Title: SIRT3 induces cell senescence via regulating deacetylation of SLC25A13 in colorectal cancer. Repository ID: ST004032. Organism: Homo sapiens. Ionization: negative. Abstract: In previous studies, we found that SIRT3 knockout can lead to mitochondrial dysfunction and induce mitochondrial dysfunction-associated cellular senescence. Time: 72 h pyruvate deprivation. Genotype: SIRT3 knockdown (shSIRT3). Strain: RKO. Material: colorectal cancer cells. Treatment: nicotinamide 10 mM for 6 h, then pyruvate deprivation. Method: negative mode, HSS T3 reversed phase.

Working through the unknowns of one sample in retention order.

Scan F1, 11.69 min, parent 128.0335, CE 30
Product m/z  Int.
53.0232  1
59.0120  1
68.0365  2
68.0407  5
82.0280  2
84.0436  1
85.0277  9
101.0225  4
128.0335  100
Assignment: Mass differences fit HCN to 101.0225, HNCO to 85.0277, CH2O2 to 82.0280. Formula: undetermined. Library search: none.

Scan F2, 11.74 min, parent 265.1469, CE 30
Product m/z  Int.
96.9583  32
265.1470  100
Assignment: [M-H]- of C12H26O4S; probably Dodecyl sulfate, CCCCCCCCCCCCOS(=O)(=O)O or a near isomer.

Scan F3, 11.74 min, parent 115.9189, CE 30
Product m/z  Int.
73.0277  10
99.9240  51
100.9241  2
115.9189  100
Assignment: Reads as inorganic or metal-containing ion. Confidence 0.80.

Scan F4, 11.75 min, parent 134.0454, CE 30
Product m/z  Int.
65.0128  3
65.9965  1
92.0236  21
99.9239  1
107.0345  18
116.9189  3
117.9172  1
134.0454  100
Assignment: Mass differences fit HCN to 107.0345. Formula: undetermined. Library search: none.

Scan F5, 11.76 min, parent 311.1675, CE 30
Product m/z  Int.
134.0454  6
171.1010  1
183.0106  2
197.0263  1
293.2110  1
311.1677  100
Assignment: The ion is C17H27O3S-.

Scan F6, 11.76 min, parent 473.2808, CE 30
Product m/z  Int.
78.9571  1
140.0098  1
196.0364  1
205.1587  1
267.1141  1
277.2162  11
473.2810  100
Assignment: The ion is C28H42O4P-. A better scan would help confirm this.

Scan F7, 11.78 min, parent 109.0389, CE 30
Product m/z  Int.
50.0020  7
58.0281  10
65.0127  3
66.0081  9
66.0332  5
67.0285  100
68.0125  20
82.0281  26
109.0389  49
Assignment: Mass differences fit HCN to 82.0281, C2H2O to 67.0285. Formula: undetermined. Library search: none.

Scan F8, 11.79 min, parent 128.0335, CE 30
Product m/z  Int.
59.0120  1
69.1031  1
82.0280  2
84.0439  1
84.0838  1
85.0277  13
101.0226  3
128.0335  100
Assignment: Mass differences fit HCN to 101.0226, HNCO to 85.0277, CH2O2 to 82.0280. Formula: undetermined. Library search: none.

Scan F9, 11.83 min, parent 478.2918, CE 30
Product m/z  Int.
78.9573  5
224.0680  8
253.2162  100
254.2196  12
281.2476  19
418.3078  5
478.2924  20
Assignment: Likely formula C23H46NO7P ([M-H]-, ion C23H45NO7P-). Class: Glycerophospholipids. Confidence 0.98.
Assigned peaks: m/z 224.0680 C7H15NO5P-; m/z 253.2162 C16H29O2-; m/z 281.2476 C18H33O2-; m/z 478.2924 C23H45NO7P- (precursor)

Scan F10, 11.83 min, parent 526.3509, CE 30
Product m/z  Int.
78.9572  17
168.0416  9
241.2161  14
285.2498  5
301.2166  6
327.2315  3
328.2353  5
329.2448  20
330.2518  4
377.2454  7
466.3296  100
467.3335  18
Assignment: Likely formula C24H52NO6P ([M+HCOO]-, ion C25H53NO8P-).

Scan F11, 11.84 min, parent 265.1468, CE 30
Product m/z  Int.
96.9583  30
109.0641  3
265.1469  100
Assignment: Likely formula C12H26O4S ([M-H]-, ion C12H25O4S-).

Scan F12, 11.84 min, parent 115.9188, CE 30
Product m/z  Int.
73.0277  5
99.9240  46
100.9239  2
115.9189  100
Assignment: Reads as inorganic or metal-containing ion. A better scan would help confirm this. Confidence 0.78.

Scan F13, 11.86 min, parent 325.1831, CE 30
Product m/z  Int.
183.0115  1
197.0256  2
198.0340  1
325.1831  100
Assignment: Likely formula C18H30O3S ([M-H]-, ion C18H29O3S-).

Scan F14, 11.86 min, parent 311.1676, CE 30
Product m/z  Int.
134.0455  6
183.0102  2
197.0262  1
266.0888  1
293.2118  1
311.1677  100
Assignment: The ion is C17H27O3S-.

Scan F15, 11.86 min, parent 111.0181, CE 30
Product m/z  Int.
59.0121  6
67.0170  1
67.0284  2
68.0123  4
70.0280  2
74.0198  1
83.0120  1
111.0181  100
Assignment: Mass differences fit HNCO to 68.0123, CO2 to 67.0284. Formula: undetermined. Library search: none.

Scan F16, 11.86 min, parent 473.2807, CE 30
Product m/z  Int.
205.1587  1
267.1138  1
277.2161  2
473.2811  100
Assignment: The ion is C28H42O4P-. A better scan would help confirm this.

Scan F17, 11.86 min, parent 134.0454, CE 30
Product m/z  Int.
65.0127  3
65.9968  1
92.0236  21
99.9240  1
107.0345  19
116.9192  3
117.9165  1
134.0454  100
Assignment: Mass differences fit HCN to 107.0345. Formula: undetermined. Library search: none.

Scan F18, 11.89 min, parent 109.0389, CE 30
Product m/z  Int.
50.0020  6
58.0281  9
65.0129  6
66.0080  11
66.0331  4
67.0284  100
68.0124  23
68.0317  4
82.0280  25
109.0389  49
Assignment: Mass differences fit HCN to 82.0280, C2H2O to 67.0284. Formula: undetermined. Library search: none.

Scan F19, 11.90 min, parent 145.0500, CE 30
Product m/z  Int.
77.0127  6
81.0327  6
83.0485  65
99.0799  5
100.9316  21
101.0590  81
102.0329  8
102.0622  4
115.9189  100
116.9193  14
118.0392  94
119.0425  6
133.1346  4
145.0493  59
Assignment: The ion is C6H9O4-. Much of the strong signal is not assigned to this ion. The spectrum may be mixed.

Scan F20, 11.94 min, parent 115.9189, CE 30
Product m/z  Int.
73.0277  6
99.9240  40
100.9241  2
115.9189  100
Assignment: Reads as inorganic or metal-containing ion. A better scan would help confirm this. Confidence 0.78.

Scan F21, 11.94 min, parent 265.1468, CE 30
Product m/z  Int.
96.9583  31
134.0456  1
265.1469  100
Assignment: [M-H]- of C12H26O4S; probably Dodecyl sulfate, CCCCCCCCCCCCOS(=O)(=O)O or a near isomer.

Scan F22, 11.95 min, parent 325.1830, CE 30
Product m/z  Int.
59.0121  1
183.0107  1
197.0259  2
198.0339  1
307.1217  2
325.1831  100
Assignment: Likely formula C18H30O3S ([M-H]-, ion C18H29O3S-). Class: Benzene and substituted derivatives. Confidence 0.81.
Assigned peaks: m/z 183.0107 C8H7O3S-; m/z 197.0259 C9H9O3S-; m/z 198.0339 C9H10O3S-•; m/z 325.1831 C18H29O3S- (precursor)
Structure candidates for C18H30O3S [M-H]-, most likely first: 2-dodecylbenzenesulfonic acid, CCCCCCCCCCCCc1ccccc1S(=O)(=O)O (30%); 4-dodecan-3-ylbenzenesulfonic acid, CCCCCCCCCC(CC)c1ccc(S(=O)(=O)O)cc1 (9%); Dodecylbenzenesulfonic acid, CCCCCCCCCCCCc1ccc(S(=O)(=O)O)cc1 (5%); 4-dodecan-2-ylbenzenesulfonic acid, CCCCCCCCCCC(C)c1ccc(S(=O)(=O)O)cc1 (4%); 4-(10-methylundecan-2-yl)benzenesulfonic acid, CC(C)CCCCCCCC(C)c1ccc(S(=O)(=O)O)cc1 (4%); something else (48%)
